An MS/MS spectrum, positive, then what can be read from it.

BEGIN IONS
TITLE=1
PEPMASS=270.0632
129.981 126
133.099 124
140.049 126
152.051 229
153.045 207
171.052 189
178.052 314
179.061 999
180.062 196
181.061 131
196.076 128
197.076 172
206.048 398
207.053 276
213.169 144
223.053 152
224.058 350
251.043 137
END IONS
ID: Neutral losses: CH2O2 to 224.058, CH2O2 + H2O to 206.048. No confident formula. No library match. RT 5.1 min.

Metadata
Species: Pseudomonas aeruginosa
Mass spectrometer: maXis
Strain: PACF08
Treatment: bicarbonate
Data set: Bicarbonate and Pseudomonas 3D
